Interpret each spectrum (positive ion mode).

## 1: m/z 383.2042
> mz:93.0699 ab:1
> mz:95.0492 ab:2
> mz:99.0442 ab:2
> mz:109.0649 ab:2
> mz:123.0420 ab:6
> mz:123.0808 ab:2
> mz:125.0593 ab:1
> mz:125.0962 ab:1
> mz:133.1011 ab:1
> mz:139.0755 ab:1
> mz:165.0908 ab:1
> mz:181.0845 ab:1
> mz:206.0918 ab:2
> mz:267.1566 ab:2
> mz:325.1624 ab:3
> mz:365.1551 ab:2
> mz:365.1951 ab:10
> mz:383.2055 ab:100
Ion formula probably C18H32NaO7+. This scan alone may not settle the call. Eluted at 2.9 min.
Peak assignments: 93.0699 = C7H9+; 95.0492 = C6H7O+; 99.0442 = C5H7O2+; 109.0649 = C7H9O+; 123.0420 = C5H8NaO2+; 125.0593 = C7H9O2+; 139.0755 = C8H11O2+; 165.0908 = C10H13O2+; 181.0845 = C8H14NaO3+; 267.1566 = C13H24NaO4+ (loss of C5H8O3); 325.1624 = C15H26NaO6+ (loss of C3H6O); 365.1951 = C18H30NaO6+ (loss of H2O); 383.2055 = C18H32NaO7+ precursor

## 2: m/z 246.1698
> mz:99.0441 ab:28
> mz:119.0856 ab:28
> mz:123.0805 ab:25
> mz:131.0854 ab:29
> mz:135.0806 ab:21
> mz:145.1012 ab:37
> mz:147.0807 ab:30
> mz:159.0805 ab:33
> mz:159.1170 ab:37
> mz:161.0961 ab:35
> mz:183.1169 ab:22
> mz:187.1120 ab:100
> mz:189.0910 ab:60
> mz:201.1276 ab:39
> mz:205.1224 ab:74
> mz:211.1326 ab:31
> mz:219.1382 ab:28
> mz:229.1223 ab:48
Ion C12H24NO4+, likely [M+NH4]+ of C12H20O4; structure open. Eluted at 2.9 min.

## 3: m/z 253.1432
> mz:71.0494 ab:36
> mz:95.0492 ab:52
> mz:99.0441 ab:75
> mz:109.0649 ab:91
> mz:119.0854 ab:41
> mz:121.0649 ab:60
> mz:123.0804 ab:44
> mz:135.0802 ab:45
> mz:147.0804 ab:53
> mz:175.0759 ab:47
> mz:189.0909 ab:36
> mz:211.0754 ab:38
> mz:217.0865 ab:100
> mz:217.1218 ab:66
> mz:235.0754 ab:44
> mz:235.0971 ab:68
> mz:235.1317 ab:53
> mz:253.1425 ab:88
Composition C14H21O4+; not identified further. This scan alone may not settle the call. Eluted at 2.9 min.
Peak assignments: 71.0494 = C4H7O+ (loss of C10H14O3); 95.0492 = C6H7O+ (loss of C8H14O3); 99.0441 = C5H7O2+ (loss of C9H14O2); 109.0649 = C7H9O+ (loss of C7H12O3); 119.0854 = C9H11+ (loss of C5H10O4); 121.0649 = C8H9O+ (loss of C6H12O3); 147.0804 = C10H11O+ (loss of C4H10O3); 175.0759 = C11H11O2+ (loss of C3H10O2); 189.0909 = C12H13O2+ (loss of C2H8O2); 217.1218 = C14H17O2+ (loss of 2 H2O); 253.1425 = C14H21O4+ precursor

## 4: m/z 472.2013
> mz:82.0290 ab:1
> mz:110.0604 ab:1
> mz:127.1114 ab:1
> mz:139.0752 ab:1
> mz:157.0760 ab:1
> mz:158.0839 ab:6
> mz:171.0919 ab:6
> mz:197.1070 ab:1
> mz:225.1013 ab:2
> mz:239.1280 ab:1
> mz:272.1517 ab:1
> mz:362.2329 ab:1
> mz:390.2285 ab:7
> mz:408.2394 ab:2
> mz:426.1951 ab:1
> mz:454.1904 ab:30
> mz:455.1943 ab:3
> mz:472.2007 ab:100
Neutral losses: H2O to 454.1904. Fragments with one fitting formula: 171.0919 C11H11N2+. Tentative formulas, best first: C23H30N5O4S+ 0.27. Eluted at 2.9 min.

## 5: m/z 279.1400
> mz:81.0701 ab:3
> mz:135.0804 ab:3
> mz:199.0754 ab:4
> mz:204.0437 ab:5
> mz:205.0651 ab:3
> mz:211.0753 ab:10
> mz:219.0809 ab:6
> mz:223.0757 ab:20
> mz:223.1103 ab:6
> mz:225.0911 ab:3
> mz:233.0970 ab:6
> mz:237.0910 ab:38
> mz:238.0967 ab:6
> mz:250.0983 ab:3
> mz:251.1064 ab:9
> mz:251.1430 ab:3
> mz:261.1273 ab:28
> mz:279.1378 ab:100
Ion formula probably C19H19O2+. Eluted at 2.9 min.
Peak assignments: 81.0701 = C6H9+ (loss of C13H10O2); 199.0754 = C13H11O2+ (loss of C6H8); 205.0651 = C15H9O+ (loss of C4H10O); 211.0753 = C14H11O2+ (loss of C5H8); 219.0809 = C16H11O+ (loss of C3H8O); 223.0757 = C15H11O2+ (loss of C4H8); 225.0911 = C15H13O2+ (loss of C4H6); 233.0970 = C17H13O+ (loss of C2H6O); 237.0910 = C16H13O2+ (loss of C3H6); 251.1064 = C17H15O2+ (loss of C2H4); 251.1430 = C18H19O+ (loss of CO); 261.1273 = C19H17O+ (loss of H2O); 279.1378 = C19H19O2+ precursor

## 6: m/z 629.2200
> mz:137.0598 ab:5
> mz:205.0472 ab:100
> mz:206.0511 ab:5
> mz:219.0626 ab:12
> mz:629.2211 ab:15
Ion C30H38NaO13+, likely [M+Na]+ of C30H38O13; structure open. Eluted at 2.9 min.
Peak assignments: 137.0598 = C8H9O2+; 205.0472 = C9H10NaO4+; 219.0626 = C10H12NaO4+; 629.2211 = C30H38NaO13+ precursor

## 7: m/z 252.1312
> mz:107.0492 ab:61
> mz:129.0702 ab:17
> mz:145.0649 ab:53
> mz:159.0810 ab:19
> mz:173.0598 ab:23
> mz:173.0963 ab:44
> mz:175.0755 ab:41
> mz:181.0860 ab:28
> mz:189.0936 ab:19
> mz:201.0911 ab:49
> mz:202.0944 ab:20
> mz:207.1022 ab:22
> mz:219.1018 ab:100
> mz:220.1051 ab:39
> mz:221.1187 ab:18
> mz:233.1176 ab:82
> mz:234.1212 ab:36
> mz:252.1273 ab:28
No confident match or formula. Eluted at 3.0 min.

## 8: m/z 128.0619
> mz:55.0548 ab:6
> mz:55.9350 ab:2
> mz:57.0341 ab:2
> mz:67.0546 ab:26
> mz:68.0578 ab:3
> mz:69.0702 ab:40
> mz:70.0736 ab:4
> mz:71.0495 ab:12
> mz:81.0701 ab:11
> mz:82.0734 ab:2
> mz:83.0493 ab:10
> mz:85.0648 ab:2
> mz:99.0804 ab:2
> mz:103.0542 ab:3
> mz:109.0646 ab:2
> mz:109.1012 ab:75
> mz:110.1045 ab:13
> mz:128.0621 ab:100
Fragments with one fitting formula: 67.0546 C5H7+. Eluted at 3.0 min.

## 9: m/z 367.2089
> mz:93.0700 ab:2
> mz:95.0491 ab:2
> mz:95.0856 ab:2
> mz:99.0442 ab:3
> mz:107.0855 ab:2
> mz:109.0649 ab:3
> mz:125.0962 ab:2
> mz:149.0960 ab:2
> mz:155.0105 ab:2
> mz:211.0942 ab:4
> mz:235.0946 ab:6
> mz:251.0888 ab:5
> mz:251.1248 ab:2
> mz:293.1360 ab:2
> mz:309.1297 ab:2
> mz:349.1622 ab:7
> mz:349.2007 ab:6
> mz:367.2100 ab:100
Ion C18H32NaO6+, likely [M+Na]+ of C18H32O6; structure open. This scan alone may not settle the call. Eluted at 3.0 min.
Peak assignments: 93.0700 = C7H9+; 95.0491 = C6H7O+; 95.0856 = C7H11+; 99.0442 = C5H7O2+; 107.0855 = C8H11+; 109.0649 = C7H9O+; 211.0942 = C9H16NaO4+ (loss of C9H16O2); 235.0946 = C11H16NaO4+ (loss of C7H16O2); 251.0888 = C11H16NaO5+ (loss of C7H16O); 251.1248 = C12H20NaO4+ (loss of C6H12O2); 293.1360 = C14H22NaO5+ (loss of C4H10O); 309.1297 = C14H22NaO6+ (loss of C4H10); 367.2100 = C18H32NaO6+ precursor

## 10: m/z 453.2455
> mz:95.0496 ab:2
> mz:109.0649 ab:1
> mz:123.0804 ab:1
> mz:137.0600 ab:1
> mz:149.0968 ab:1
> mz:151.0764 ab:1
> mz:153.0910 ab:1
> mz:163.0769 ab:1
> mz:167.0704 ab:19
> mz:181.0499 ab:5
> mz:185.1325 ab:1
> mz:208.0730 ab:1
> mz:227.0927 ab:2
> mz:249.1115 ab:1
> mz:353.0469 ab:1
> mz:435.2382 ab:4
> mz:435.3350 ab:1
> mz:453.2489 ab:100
Fragments with one fitting formula: 137.0600 C8H9O2+, 109.0649 C7H9O+, 95.0496 C6H7O+. Eluted at 3.0 min.

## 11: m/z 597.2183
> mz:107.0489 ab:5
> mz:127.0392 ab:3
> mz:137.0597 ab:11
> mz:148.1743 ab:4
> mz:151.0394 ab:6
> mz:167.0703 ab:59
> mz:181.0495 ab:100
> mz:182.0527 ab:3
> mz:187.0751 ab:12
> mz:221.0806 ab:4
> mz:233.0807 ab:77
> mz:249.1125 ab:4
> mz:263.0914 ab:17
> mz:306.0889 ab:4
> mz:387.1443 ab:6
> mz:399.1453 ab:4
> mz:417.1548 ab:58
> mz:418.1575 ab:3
Tentatively COc1cc(C(=O)C2COC(c3cc(OC)c(OC4OC(CO)C(O)C(O)C4O)c(OC)c3)C2CO)cc(OC)c1O or a related isomer (C28H36O14, [M+H]+). Eluted at 3.0 min.
Peak assignments: 107.0489 = C7H7O+; 137.0597 = C8H9O2+; 151.0394 = C8H7O3+; 167.0703 = C9H11O3+; 181.0495 = C9H9O4+; 187.0751 = C12H11O2+; 233.0807 = C13H13O4+; 249.1125 = C14H17O4+; 263.0914 = C14H15O5+; 387.1443 = C21H23O7+; 399.1453 = C22H23O7+ (loss of C6H14O7); 417.1548 = C22H25O8+ (loss of C6H12O6)

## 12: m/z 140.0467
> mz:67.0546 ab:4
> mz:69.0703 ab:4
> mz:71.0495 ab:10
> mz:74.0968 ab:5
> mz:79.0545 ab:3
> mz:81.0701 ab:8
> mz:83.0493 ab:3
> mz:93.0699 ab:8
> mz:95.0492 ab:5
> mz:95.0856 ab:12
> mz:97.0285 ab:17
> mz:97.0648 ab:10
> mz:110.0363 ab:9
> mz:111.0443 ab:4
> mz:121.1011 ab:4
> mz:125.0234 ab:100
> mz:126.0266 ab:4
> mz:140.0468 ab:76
Fragments with one fitting formula: 125.0234 C6H5O3+, 97.0285 C5H5O2+, 71.0495 C4H7O+. Tentative formulas, best first: C3H11NO3P+ 0.22. Eluted at 3.0 min.

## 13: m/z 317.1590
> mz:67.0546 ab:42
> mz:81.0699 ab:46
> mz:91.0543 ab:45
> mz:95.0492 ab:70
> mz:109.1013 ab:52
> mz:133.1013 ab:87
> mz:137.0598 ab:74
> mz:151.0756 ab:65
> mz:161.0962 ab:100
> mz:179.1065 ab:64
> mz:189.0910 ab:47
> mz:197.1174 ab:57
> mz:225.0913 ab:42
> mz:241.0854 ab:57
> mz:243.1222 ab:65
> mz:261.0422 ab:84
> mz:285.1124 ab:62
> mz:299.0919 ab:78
Ion formula probably C15H25O7+. Eluted at 3.0 min.
Peak assignments: 67.0546 = C5H7+; 81.0699 = C6H9+; 91.0543 = C7H7+; 95.0492 = C6H7O+; 109.1013 = C8H13+; 137.0598 = C8H9O2+ (loss of C7H16O5); 151.0756 = C9H11O2+ (loss of C6H14O5); 161.0962 = C11H13O+ (loss of C4H12O6); 179.1065 = C11H15O2+ (loss of C4H10O5); 189.0910 = C12H13O2+ (loss of C3H12O5); 197.1174 = C11H17O3+ (loss of C4H8O4); 243.1222 = C12H19O5+ (loss of C3H6O2)

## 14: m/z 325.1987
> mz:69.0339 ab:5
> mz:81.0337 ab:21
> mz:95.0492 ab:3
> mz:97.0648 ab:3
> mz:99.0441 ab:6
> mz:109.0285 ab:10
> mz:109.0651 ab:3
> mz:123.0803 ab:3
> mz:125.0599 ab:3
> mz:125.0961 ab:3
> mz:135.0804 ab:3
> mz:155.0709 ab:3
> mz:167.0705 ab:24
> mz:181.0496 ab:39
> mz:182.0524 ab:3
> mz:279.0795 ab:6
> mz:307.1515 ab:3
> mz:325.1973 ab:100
Fragments with one fitting formula: 125.0599 C7H9O2+, 109.0651 C7H9O+, 109.0285 C6H5O2+, 99.0441 C5H7O2+, 97.0648 C6H9O+, 95.0492 C6H7O+, 81.0337 C5H5O+, 69.0339 C4H5O+. Eluted at 3.0 min.

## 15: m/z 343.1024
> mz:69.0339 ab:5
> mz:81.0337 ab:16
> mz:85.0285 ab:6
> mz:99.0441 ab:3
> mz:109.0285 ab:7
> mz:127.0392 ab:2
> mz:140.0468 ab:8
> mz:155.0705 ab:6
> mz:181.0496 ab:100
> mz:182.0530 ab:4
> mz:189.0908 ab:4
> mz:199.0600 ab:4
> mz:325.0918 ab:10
Tentatively COc1cc(C(=O)OCC2OC(O)C(O)C(O)C2O)cc(OC)c1O or a related isomer (C15H20O10, [M+H-H2O]+). Likely class: Tannins. Eluted at 3.0 min.
Peak assignments: 69.0339 = C4H5O+; 81.0337 = C5H5O+; 85.0285 = C4H5O2+; 109.0285 = C6H5O2+; 155.0705 = C8H11O3+ (loss of C7H8O6); 181.0496 = C9H9O4+ (loss of C6H10O5); 325.0918 = C15H17O8+ (loss of H2O)
Ranked candidates for C15H20O10 [M+H-H2O]+: COc1cc(C(=O)OCC2OC(O)C(O)C(O)C2O)cc(OC)c1O: 0.59; Benzoic acid + 1O, 2MeO, O-Hex, COc1cc(C(=O)OC2OC(CO)C(O)C(O)C2O)cc(OC)c1O: 0.05; other: 0.36

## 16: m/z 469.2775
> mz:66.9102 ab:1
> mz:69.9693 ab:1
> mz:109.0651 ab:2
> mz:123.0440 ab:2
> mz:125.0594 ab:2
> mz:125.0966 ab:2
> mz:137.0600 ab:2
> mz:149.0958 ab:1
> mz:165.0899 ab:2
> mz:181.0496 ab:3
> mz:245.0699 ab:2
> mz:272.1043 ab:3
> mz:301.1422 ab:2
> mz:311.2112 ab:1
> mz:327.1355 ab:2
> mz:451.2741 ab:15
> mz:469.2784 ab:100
Ion formula probably C21H37N6O6+. This scan alone may not settle the call. Eluted at 3.0 min.

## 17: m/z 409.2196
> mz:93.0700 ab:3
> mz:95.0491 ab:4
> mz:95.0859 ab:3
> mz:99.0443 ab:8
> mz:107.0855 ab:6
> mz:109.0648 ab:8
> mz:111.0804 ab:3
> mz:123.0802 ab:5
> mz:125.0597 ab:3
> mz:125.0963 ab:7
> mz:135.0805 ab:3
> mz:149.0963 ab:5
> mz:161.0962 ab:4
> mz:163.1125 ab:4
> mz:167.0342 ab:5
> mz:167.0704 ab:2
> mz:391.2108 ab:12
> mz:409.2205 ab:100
Ion C20H34NaO7+, likely [M+Na]+ of C20H34O7; structure open. Eluted at 3.0 min.
Peak assignments: 93.0700 = C7H9+; 95.0491 = C6H7O+; 95.0859 = C7H11+; 99.0443 = C5H7O2+; 107.0855 = C8H11+; 109.0648 = C7H9O+; 111.0804 = C7H11O+; 125.0597 = C7H9O2+; 161.0962 = C11H13O+; 163.1125 = C11H15O+; 167.0342 = C8H7O4+; 167.0704 = C9H11O3+; 391.2108 = C20H32NaO6+ (loss of H2O); 409.2205 = C20H34NaO7+ precursor

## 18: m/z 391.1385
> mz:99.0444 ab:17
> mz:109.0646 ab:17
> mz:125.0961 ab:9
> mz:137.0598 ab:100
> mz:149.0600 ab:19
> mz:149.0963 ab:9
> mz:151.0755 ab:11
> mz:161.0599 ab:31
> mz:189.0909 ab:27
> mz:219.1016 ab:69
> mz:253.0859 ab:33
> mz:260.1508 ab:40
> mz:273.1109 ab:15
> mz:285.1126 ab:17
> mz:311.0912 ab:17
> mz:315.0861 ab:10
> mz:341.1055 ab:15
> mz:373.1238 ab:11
Ion C20H23O8+, likely [M+H]+ of C20H22O8; structure open. Eluted at 3.0 min.
Peak assignments: 99.0444 = C5H7O2+; 109.0646 = C7H9O+; 137.0598 = C8H9O2+; 149.0600 = C9H9O2+; 151.0755 = C9H11O2+; 161.0599 = C10H9O2+; 189.0909 = C12H13O2+; 219.1016 = C13H15O3+ (loss of C7H8O5); 253.0859 = C16H13O3+ (loss of C4H10O5); 273.1109 = C16H17O4+ (loss of C4H6O4); 285.1126 = C17H17O4+ (loss of C3H6O4); 311.0912 = C18H15O5+ (loss of C2H8O3); 315.0861 = C17H15O6+ (loss of C3H8O2)

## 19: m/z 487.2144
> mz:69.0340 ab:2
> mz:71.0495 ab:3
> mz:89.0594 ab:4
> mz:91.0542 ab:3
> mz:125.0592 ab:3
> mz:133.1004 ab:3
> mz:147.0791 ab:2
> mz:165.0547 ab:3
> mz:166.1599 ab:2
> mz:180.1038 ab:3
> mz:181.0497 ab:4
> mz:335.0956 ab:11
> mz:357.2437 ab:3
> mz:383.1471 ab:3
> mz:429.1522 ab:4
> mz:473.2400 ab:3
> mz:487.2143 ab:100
Ion formula probably C21H36NaO11+. This scan alone may not settle the call. Eluted at 3.0 min.
Peak assignments: 69.0340 = C4H5O+; 71.0495 = C4H7O+; 89.0594 = C4H9O2+; 91.0542 = C7H7+; 125.0592 = C7H9O2+; 165.0547 = C9H9O3+; 181.0497 = C9H9O4+; 335.0956 = C11H20NaO10+ (loss of C10H16O); 487.2143 = C21H36NaO11+ precursor
Ranked candidates for C21H36O11 [M+Na]+: Linalool 3,6-oxide primeveroside, C=CC1(C)CCC(C(C)(C)OC2OC(COC3OCC(O)C(O)C3O)C(O)C(O)C2O)O1: 0.16; CC1(C)C2CC(OC3OC(COC4OCC(O)(CO)C4O)C(O)C(O)C3O)C1(C)CC2O: 0.05; CC1(C)C2CC(OC3OC(CO)C(O)C(O)C3OC3OCC(O)(CO)C3O)C1(C)CC2O: 0.05; CC1(C)C2CC(OC3OC(CO)C(OC4OCC(O)(CO)C4O)C(O)C3O)C1(C)CC2O: 0.04; other: 0.70

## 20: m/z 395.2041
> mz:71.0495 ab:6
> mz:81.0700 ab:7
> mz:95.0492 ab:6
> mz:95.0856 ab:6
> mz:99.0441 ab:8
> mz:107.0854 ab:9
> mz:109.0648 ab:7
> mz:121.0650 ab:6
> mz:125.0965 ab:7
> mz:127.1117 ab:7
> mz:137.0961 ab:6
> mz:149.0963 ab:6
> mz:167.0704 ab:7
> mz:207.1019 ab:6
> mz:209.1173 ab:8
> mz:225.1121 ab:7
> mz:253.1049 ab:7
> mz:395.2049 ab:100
[M+H]+ of C25H30O2S; best candidate, uncertain: CC12CCC3C(CCC4=C(Sc5ccccc5)C(=O)CCC43C)C1CCC2=O. This scan alone may not settle the call. Eluted at 3.0 min.
Peak assignments: 71.0495 = C4H7O+; 81.0700 = C6H9+; 95.0492 = C6H7O+; 95.0856 = C7H11+; 99.0441 = C5H7O2+; 107.0854 = C8H11+; 109.0648 = C7H9O+; 121.0650 = C8H9O+; 127.1117 = C8H15O+; 137.0961 = C9H13O+; 253.1049 = C17H17S+ (loss of C8H14O2); 395.2049 = C25H31O2S+ precursor
Ranked candidates for C25H30O2S [M+H]+: CC12CCC3C(CCC4=C(Sc5ccccc5)C(=O)CCC43C)C1CCC2=O: 0.52; other: 0.48

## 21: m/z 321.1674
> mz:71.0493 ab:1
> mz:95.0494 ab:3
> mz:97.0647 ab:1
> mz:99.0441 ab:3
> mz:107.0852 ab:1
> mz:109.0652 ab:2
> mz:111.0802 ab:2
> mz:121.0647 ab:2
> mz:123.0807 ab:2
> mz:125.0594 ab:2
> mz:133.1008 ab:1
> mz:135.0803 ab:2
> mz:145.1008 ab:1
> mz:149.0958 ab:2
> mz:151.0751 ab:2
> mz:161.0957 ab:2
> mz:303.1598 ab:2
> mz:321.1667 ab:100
Ion formula probably C16H26NaO5+. This spectrum alone may not be enough to confirm it. Eluted at 3.1 min.
Peak assignments: 71.0493 = C4H7O+; 95.0494 = C6H7O+; 97.0647 = C6H9O+; 99.0441 = C5H7O2+; 107.0852 = C8H11+; 109.0652 = C7H9O+; 111.0802 = C7H11O+; 121.0647 = C8H9O+; 125.0594 = C7H9O2+ (loss of C9H17NaO3); 145.1008 = C11H13+ (loss of C5H13NaO5); 151.0751 = C9H11O2+ (loss of C7H15NaO3); 161.0957 = C11H13O+ (loss of C5H13NaO4); 321.1667 = C16H26NaO5+ precursor

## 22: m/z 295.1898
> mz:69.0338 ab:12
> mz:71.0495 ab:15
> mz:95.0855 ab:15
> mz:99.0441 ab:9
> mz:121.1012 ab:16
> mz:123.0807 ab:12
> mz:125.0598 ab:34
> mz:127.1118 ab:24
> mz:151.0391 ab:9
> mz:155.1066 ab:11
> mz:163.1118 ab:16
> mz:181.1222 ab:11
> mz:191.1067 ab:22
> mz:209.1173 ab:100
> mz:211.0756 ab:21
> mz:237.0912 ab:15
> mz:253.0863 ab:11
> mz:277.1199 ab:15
Ion C17H27O4+, likely [M+H]+ of C17H26O4; structure open. Eluted at 3.1 min.
Peak assignments: 69.0338 = C4H5O+; 71.0495 = C4H7O+; 95.0855 = C7H11+; 99.0441 = C5H7O2+ (loss of C12H20O2); 125.0598 = C7H9O2+ (loss of C10H18O2); 127.1118 = C8H15O+ (loss of C9H12O3); 151.0391 = C8H7O3+ (loss of C9H20O); 155.1066 = C9H15O2+ (loss of C8H12O2); 163.1118 = C11H15O+ (loss of C6H12O3); 181.1222 = C11H17O2+ (loss of C6H10O2); 191.1067 = C12H15O2+ (loss of C5H12O2); 209.1173 = C12H17O3+ (loss of C5H10O)

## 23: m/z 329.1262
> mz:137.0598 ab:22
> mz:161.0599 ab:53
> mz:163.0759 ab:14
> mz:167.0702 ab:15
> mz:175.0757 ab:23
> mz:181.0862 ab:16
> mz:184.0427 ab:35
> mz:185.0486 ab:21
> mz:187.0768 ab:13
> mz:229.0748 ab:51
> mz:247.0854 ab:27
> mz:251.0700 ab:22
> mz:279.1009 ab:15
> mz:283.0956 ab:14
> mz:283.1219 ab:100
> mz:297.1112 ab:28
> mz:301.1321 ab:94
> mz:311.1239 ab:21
Reads as metal adduct ion. Eluted at 3.1 min.

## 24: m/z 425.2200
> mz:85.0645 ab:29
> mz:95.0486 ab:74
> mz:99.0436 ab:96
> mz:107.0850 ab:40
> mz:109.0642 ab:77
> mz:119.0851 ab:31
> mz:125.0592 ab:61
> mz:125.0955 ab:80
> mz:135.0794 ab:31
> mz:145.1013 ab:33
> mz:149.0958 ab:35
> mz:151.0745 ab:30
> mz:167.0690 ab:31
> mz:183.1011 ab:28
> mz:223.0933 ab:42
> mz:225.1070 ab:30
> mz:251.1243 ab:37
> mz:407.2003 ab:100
Fragments with one fitting formula: 145.1013 C11H13+, 119.0851 C9H11+, 107.0850 C8H11+. Eluted at 3.1 min.

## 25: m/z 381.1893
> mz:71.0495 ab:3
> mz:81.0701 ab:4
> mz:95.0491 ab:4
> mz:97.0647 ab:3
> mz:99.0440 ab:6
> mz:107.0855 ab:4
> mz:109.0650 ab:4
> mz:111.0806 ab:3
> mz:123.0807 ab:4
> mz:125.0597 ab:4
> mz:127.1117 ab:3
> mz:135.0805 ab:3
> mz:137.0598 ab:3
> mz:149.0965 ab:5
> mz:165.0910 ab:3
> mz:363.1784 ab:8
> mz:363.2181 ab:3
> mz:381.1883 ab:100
Ion C18H30NaO7+, likely [M+Na]+ of C18H30O7; structure open. Eluted at 3.1 min.
Peak assignments: 71.0495 = C4H7O+; 81.0701 = C6H9+; 95.0491 = C6H7O+; 97.0647 = C6H9O+; 99.0440 = C5H7O2+; 107.0855 = C8H11+; 109.0650 = C7H9O+; 111.0806 = C7H11O+; 125.0597 = C7H9O2+; 127.1117 = C8H15O+; 137.0598 = C8H9O2+; 165.0910 = C10H13O2+; 363.1784 = C18H28NaO6+ (loss of H2O); 381.1883 = C18H30NaO7+ precursor

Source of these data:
Source: Homo sapiens
Mass spectrometer: Q Exactive
Study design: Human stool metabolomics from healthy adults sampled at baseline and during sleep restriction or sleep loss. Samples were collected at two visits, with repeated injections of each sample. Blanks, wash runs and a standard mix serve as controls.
Extract: ethanol-water (9:1)
Time: visit 1
Treatment: sleep restriction/sleep loss
Material: stool
Method: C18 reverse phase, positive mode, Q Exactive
Project: ONR Primary - Stool
Accession: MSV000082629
